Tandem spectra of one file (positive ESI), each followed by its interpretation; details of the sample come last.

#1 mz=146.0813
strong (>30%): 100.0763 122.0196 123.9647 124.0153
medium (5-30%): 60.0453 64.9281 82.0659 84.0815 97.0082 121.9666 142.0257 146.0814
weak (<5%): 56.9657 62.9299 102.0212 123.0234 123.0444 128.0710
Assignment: Likely formula C6H11NO3 ([M+H]+, ion C6H12NO3+). Some main peaks are unassigned, so the spectrum may be mixed. RT = 7.2 min

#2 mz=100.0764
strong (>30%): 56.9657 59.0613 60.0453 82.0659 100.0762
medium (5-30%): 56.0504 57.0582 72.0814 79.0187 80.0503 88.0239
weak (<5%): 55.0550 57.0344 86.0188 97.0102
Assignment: Composition C5H10NO+; not identified further. Some main peaks are unassigned, so the spectrum may be mixed. RT = 7.2 min

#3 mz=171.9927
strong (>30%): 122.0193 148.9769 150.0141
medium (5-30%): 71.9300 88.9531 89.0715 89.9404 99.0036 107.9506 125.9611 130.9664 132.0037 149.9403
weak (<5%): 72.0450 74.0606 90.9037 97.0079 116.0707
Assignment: Likely inorganic or metal-containing ion. (p = 0.80). RT = 7.1 min

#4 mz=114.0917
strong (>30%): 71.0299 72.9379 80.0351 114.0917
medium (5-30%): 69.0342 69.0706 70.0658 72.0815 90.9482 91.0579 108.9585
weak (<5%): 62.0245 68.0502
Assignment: Ion formula probably C6H12NO+. Some main peaks are unassigned, so the spectrum may be mixed. RT = 7.0 min

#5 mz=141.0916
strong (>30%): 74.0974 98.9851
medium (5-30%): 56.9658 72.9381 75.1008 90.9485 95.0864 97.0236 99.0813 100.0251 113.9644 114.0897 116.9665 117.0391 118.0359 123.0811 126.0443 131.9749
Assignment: Likely formula C8H12O2 ([M+H]+, ion C8H13O2+). RT = 7.2 min

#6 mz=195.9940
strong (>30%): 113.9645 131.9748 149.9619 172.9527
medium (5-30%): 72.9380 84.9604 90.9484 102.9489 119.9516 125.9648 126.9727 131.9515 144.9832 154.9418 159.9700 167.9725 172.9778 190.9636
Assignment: Likely inorganic or metal-containing ion. (p = 0.80). RT = 7.1 min

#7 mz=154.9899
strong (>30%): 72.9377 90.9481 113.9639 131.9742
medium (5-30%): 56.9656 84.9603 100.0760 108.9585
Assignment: Likely inorganic or metal-containing ion. (p = 0.80). RT = 7.2 min

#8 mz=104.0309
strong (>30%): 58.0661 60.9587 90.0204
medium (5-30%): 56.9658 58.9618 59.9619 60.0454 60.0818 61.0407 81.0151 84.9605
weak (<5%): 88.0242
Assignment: No formula scored well. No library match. RT = 7.1 min

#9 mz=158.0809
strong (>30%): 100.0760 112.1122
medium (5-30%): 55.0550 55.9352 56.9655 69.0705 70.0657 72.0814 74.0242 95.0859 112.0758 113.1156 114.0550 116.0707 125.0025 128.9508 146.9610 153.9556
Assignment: Likely formula C7H11NO3 ([M+H]+, ion C7H12NO3+). Some main peaks are unassigned, so the spectrum may be mixed. RT = 7.2 min

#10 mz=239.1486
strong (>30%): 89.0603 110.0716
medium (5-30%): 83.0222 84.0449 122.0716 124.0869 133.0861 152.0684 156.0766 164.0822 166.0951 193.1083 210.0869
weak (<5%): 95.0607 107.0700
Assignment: Likely formula C10H22O6 ([M+H]+, ion C10H23O6+). RT = 7.0 min

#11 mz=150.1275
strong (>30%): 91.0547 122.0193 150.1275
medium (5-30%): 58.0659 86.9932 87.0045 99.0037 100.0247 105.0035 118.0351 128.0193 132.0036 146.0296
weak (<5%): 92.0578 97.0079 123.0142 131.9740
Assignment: Composition C10H16N+; not identified further. RT = 7.2 min

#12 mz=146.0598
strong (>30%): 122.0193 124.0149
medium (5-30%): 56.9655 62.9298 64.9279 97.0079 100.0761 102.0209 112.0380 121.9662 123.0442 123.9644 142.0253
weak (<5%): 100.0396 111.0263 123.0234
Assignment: Ion formula probably C9H8NO+. Some main peaks are unassigned, so the spectrum may be mixed. RT = 7.2 min

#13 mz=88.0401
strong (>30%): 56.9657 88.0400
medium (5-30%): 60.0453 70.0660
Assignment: Low-mass fragments fit 60.0453 C2H6NO+. No formula scored well. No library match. RT = 7.2 min

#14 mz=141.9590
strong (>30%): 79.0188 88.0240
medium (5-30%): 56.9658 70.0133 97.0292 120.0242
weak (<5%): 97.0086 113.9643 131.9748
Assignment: No formula scored well. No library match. RT = 7.1 min

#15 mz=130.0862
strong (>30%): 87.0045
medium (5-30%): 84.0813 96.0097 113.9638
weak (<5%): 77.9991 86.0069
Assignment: Likely formula C6H11NO2 ([M+H]+, ion C6H12NO2+). Some main peaks are unassigned, so the spectrum may be mixed. RT = 7.2 min

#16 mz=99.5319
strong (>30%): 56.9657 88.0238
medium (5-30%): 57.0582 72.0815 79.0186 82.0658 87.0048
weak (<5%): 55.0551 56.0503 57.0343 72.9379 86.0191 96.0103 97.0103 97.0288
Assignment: No formula scored well. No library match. RT = 7.2 min

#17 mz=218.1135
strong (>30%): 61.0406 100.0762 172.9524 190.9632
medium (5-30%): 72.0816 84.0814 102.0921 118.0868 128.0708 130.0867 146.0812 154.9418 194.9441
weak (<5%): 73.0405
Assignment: Ion formula probably C8H16N3O4+. (p = 0.56). RT = 7.0 min.
Annotated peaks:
- 72.0816: C4H10N+
- 84.0814: C5H10N+
- 100.0762: C5H10NO+
- 102.0921: C5H12NO+
- 118.0868: C5H12NO2+
- 128.0708: C6H10NO2+ (C2H6N2O2 lost)
- 130.0867: C6H12NO2+ (C2H4N2O2 lost)
- 146.0812: C6H12NO3+ (C2H4N2O lost)

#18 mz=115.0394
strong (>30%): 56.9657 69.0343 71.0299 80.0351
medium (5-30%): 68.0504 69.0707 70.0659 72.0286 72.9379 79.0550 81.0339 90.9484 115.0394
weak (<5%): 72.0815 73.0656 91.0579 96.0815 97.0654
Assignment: Neutral losses: CH2O2 to 69.0343. Low-mass fragments fit 69.0343 C4H5O+. No formula scored well. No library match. RT = 7.0 min

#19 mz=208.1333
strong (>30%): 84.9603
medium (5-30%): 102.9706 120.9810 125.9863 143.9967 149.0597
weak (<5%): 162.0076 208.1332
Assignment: Ion formula probably C12H18NO2+. Some main peaks are unassigned, so the spectrum may be mixed. RT = 7.0 min

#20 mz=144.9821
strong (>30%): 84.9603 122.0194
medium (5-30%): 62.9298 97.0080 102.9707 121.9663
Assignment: Likely inorganic or metal-containing ion. (p = 0.80). RT = 7.1 min

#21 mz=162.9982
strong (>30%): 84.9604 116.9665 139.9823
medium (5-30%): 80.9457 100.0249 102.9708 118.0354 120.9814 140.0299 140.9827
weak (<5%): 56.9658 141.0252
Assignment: Likely inorganic or metal-containing ion. (p = 0.80). RT = 7.2 min

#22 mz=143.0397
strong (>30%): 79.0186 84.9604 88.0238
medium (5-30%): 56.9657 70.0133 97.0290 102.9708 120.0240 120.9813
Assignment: No formula scored well. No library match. RT = 7.2 min

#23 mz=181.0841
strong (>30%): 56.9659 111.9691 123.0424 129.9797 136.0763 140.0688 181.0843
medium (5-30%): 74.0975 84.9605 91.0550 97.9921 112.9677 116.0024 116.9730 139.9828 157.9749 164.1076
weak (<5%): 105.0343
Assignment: Ion formula probably C8H14NaO3+. This spectrum alone may not be enough to confirm it. Some main peaks are unassigned, so the spectrum may be mixed. RT = 7.2 min

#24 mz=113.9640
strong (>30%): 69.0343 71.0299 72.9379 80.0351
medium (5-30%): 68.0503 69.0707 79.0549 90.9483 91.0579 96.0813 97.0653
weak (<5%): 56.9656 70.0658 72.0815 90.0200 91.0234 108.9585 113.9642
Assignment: No formula scored well. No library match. RT = 7.0 min

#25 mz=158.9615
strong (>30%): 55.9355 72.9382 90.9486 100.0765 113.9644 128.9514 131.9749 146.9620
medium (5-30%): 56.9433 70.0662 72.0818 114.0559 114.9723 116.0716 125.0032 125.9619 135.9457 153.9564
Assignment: Likely inorganic or metal-containing ion. (p = 0.80). RT = 7.2 min

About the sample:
Source: Equus caballus
Study design: Plasma from Arabian horses with equine metabolic syndrome (obesity, hyperinsulinemia) and matched controls was profiled by untargeted LC-MS to find metabolic markers. Groups are control, EMS and EMS treated.
Health: equine metabolic syndrome
Material: blood plasma
Method: dd-MS2 acquisition
Study: Metabolomics Workbench ST000244 - GNPS - Metabolomic Diagnosis in Horse
